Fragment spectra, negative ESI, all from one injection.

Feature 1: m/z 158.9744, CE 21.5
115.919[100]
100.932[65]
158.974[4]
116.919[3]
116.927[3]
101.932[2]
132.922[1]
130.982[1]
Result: Likely inorganic or metal-containing ion. It comes off at 26.2 min.

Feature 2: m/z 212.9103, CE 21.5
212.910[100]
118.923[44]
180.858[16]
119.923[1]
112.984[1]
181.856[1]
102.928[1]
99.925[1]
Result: Likely inorganic or metal-containing ion. It comes off at 26.1 min.

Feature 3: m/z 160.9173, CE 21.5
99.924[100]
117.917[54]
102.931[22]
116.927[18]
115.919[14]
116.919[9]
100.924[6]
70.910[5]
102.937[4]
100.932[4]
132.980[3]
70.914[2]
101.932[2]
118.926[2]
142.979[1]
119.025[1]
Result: Likely inorganic or metal-containing ion. The spectrum may be mixed. It comes off at 26.2 min.

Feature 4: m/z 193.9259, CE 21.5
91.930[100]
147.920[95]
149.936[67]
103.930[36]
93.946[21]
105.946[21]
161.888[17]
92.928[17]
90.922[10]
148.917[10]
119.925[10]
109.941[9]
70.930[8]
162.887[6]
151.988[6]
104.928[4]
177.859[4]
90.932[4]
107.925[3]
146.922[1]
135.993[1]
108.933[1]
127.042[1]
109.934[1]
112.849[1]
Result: Likely inorganic or metal-containing ion. It comes off at 26.2 min.

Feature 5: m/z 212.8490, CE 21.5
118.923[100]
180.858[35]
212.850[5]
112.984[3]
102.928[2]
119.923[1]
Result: Likely inorganic or metal-containing ion. The spectrum may be mixed. It comes off at 26.1 min.

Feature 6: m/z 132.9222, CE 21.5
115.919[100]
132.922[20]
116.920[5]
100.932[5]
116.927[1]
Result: Likely inorganic or metal-containing ion. A better scan would help confirm this. It comes off at 26.2 min.

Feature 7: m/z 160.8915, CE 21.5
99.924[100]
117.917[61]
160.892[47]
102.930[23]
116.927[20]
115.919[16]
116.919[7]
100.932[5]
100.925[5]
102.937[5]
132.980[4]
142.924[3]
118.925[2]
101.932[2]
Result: Likely inorganic or metal-containing ion. The spectrum may be mixed. It comes off at 26.1 min.

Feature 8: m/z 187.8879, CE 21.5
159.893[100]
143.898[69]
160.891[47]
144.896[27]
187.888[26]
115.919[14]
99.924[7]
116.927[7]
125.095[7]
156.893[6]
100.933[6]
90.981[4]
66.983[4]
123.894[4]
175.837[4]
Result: Likely inorganic or metal-containing ion. It comes off at 26.1 min.

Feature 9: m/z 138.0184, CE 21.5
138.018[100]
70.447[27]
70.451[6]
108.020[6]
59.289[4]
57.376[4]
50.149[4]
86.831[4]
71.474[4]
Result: Likely inorganic or metal-containing ion. A better scan would help confirm this. It comes off at 26.2 min.

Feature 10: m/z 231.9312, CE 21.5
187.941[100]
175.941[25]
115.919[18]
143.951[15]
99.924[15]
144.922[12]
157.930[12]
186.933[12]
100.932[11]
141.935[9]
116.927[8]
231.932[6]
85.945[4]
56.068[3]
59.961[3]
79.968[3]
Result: Likely inorganic or metal-containing ion. It comes off at 26.1 min.

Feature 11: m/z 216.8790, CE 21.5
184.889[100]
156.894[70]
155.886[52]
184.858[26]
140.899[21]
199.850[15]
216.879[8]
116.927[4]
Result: Likely inorganic or metal-containing ion. It comes off at 26.1 min.

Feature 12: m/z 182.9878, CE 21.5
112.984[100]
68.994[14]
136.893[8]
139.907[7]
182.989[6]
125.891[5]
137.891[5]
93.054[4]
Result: Likely inorganic or metal-containing ion. A better scan would help confirm this. It comes off at 26.2 min.

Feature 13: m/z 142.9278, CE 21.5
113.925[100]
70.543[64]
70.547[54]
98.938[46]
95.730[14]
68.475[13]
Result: Likely inorganic or metal-containing ion. A better scan would help confirm this. It comes off at 26.2 min.

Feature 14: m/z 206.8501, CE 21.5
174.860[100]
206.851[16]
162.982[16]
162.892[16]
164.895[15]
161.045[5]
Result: Likely inorganic or metal-containing ion. It comes off at 26.2 min.

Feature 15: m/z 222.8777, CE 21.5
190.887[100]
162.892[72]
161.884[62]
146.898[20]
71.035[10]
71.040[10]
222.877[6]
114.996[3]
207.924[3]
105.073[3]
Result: Likely inorganic or metal-containing ion. It comes off at 26.2 min.

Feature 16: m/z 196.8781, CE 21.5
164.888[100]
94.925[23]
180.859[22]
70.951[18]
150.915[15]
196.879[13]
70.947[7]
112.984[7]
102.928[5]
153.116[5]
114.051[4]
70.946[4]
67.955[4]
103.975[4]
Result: Likely inorganic or metal-containing ion. It comes off at 26.1 min.

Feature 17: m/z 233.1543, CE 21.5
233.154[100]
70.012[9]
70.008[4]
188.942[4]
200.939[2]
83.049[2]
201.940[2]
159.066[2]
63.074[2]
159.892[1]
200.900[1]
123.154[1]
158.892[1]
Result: Likely inorganic or metal-containing ion. A better scan would help confirm this. It comes off at 26.2 min.

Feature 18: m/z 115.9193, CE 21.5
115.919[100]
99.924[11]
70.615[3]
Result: Likely inorganic or metal-containing ion. A better scan would help confirm this. It comes off at 26.2 min.

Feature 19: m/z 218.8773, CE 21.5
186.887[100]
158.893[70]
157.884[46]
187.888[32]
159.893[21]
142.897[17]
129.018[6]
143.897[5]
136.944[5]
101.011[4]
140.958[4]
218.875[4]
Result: Likely inorganic or metal-containing ion. It comes off at 26.1 min.

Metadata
Source: Solanum lycopersicum
Acquired on: Thermo Q Exactive Plus Orbitrap
Strain: Moneymaker
Material: roots
Extract: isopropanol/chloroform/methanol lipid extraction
Treatment: control (no waterlogging)
Method: C30 reversed phase, negative mode
Sample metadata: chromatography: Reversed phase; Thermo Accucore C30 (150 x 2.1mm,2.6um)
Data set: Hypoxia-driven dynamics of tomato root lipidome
